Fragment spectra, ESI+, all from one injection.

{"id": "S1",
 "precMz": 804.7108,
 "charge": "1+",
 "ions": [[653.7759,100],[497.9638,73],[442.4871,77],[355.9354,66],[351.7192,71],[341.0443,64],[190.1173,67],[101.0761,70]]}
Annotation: Tentative composition C48H95NNaO6+. Another ion of the same compound would help confirm this. Some main peaks are unassigned, so the spectrum may be mixed. It comes off at 3.6 min.

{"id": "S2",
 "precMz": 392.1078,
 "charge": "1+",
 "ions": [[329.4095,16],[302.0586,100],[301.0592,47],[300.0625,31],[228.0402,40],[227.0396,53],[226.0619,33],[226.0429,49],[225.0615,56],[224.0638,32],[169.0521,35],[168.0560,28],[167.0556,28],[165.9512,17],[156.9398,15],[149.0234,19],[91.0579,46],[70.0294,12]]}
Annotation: No confident match or formula. It comes off at 1.2 min.

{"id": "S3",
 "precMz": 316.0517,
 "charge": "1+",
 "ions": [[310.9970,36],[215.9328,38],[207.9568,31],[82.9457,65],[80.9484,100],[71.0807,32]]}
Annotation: Reads as inorganic or metal-containing ion. It comes off at 0.2 min.

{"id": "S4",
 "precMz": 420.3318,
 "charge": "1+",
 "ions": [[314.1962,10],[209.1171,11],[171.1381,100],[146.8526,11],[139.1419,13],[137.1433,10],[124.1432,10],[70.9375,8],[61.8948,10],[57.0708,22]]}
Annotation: Tentatively Triethylene glycol bis(2-ethylhexanoate), CCCCC(CC)C(=O)OCCOCCOCCOC(=O)C(CC)CCCC or a related isomer (C22H42O6, [M+NH4]+). It comes off at 2.5 min.
Chance of each structure for C22H42O6 [M+NH4]+: Triethylene glycol bis(2-ethylhexanoate), CCCCC(CC)C(=O)OCCOCCOCCOC(=O)C(CC)CCCC 0.20; not listed 0.80
Fragment ions: 57.0708: C4H9+; 171.1381: C10H19O2+; 209.1171: C12H17O3+

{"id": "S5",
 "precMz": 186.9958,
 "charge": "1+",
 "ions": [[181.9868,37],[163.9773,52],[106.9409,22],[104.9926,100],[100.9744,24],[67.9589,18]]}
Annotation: Reads as inorganic or metal-containing ion. It comes off at 4.0 min.

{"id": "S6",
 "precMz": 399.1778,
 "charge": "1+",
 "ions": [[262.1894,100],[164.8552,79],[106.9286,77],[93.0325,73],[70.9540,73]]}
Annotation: Tentative composition C21H28NaO6+. Another ion of the same compound would help confirm this. It comes off at 1.0 min.

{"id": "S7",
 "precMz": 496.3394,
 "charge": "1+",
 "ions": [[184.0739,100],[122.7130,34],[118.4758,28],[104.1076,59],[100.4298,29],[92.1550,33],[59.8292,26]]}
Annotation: Composition C24H51NO7P+; not identified further. It comes off at 1.8 min.
Fragment ions: 104.1076: C5H14NO+; 184.0739: C5H15NO4P+

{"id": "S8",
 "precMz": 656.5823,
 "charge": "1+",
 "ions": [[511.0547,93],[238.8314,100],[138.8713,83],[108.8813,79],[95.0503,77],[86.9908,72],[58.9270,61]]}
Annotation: Tentative composition C39H78NO6+. Some main peaks are unassigned, so the spectrum may be mixed. It comes off at 3.4 min.

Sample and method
Organism or sample type: Homo sapiens
Acquired on: Thermo Scientific Q Exactive Orbitrap
Method: lipidomics positive mode
Material: cerebrospinal fluid
Time: 12 months after transplantation
Clinical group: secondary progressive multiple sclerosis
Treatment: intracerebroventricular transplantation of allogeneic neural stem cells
Sample metadata: time group: FU12
Title: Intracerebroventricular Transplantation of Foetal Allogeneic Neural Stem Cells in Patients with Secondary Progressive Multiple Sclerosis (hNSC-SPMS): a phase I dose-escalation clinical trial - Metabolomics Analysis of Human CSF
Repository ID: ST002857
